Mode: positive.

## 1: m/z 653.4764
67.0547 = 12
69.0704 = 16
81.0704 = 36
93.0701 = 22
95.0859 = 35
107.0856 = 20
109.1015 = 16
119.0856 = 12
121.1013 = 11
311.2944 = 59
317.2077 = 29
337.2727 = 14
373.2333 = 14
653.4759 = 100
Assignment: By mass alone: 119.0856 C9H11+, 109.1015 C8H13+, 107.0856 C8H11+, 95.0859 C7H11+, 93.0701 C7H9+, 81.0704 C6H9+, 69.0704 C5H9+, 67.0547 C5H7+. tR 8.6 min.

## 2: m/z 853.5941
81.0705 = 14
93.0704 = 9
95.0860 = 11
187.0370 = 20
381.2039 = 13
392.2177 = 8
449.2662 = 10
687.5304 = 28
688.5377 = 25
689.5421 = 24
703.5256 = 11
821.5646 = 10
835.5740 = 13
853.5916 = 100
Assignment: By mass alone: 95.0860 C7H11+, 93.0704 C7H9+, 81.0705 C6H9+. tR 8.6 min.

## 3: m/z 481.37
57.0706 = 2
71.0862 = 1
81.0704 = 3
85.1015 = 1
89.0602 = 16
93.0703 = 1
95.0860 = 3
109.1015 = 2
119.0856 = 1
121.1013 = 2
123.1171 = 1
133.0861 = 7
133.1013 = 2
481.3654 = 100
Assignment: By mass alone: 123.1171 C9H15+, 119.0856 C9H11+, 109.1015 C8H13+, 95.0860 C7H11+, 93.0703 C7H9+, 89.0602 C4H9O2+, 85.1015 C6H13+, 81.0704 C6H9+, 71.0862 C5H11+. Often a marker: 89.0602 (polyethylene glycol unit); isomers are possible. tR 8.6 min.

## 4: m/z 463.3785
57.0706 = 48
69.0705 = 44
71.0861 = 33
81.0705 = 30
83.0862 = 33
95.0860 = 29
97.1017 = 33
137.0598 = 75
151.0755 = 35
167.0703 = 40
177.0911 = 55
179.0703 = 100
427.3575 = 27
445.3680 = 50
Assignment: By mass alone: 97.1017 C7H13+, 95.0860 C7H11+, 83.0862 C6H11+, 81.0705 C6H9+, 71.0861 C5H11+, 69.0705 C5H9+. tR 8.6 min.

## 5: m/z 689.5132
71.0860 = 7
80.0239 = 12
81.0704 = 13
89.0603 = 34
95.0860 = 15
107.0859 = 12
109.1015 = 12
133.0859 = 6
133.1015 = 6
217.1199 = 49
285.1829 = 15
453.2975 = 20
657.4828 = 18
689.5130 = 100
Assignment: By mass alone: 109.1015 C8H13+, 107.0859 C8H11+, 95.0860 C7H11+, 89.0603 C4H9O2+, 81.0704 C6H9+, 80.0239 C3H2N3+, 71.0860 C5H11+. Often a marker: 89.0603 (polyethylene glycol unit); isomers are possible. tR 8.6 min.

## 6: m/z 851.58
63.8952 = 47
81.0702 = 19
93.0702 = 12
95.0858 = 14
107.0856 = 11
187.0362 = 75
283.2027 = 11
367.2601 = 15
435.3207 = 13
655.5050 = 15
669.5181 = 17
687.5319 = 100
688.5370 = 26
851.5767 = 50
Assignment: By mass alone: 107.0856 C8H11+, 95.0858 C7H11+, 93.0702 C7H9+, 81.0702 C6H9+. tR 8.6 min.

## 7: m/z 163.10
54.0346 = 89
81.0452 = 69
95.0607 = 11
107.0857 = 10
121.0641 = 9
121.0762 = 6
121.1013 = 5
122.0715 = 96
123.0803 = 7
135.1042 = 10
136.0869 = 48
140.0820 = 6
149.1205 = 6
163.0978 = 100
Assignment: By mass alone: 123.0803 C8H11O+, 122.0715 C6H8N3+, 107.0857 C8H11+, 95.0607 C5H7N2+, 81.0452 C4H5N2+. tR 8.7 min.

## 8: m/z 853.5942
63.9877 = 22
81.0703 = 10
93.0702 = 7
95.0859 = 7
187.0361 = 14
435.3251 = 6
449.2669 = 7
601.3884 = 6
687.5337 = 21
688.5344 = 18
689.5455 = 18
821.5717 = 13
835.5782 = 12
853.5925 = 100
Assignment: By mass alone: 95.0859 C7H11+, 93.0702 C7H9+, 81.0703 C6H9+. tR 8.7 min.

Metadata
Species: Euphorbiaceae
Instrument: Q-Exactive Plus
Preparation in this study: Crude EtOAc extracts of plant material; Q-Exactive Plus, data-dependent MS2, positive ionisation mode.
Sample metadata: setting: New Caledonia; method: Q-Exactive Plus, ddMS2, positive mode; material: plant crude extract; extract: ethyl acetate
Title: New Caledonian Euphorbiaceae part1
